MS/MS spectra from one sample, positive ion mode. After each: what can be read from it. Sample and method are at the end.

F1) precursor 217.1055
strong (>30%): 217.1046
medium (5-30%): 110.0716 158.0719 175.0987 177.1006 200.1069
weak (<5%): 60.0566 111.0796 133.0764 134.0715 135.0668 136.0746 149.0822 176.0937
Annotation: By mass alone: 134.0715 C7H8N3+, 133.0764 C8H9N2+. Eluted at 503 s.

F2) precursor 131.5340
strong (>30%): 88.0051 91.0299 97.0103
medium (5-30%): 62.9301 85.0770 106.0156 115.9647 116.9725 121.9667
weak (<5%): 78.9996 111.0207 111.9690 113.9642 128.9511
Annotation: Likely inorganic or metal-containing ion. A better scan would help confirm this. Confidence 0.75. Eluted at 503 s.

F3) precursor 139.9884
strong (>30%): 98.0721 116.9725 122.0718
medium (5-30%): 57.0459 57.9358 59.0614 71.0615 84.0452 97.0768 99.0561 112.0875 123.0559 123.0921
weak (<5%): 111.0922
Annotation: Likely inorganic or metal-containing ion. A better scan would help confirm this. Confidence 0.78. Eluted at 503 s.

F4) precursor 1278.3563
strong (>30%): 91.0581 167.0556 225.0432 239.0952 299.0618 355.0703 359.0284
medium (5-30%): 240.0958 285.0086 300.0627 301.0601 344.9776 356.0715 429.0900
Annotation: Likely siloxane background ion. Confidence 0.95. Eluted at 504 s.

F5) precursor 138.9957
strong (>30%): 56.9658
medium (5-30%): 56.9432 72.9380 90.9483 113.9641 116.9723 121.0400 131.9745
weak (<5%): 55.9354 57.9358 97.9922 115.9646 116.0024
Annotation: Likely inorganic or metal-containing ion. Confidence 0.80. Eluted at 505 s.

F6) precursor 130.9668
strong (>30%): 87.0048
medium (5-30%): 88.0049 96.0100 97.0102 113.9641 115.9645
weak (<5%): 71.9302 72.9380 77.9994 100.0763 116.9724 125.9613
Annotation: Likely iron adduct ion: FeC2H5NO2+. Confidence 0.97. Eluted at 507 s.

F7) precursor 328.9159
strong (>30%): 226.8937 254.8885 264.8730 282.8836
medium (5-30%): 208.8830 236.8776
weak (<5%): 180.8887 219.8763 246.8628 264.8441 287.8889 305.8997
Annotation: Likely inorganic or metal-containing ion. Confidence 0.80. Eluted at 507 s.

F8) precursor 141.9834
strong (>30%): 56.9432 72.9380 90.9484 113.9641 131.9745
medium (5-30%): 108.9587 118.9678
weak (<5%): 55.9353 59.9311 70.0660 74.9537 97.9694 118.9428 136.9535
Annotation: Likely inorganic or metal-containing ion. Confidence 0.80. Eluted at 508 s.

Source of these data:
Sample origin: Solanum tuberosum
Mass spectrometer: Orbitrap
Extract: methanol with 1% acetic acid
Material: tuber skin (periderm)
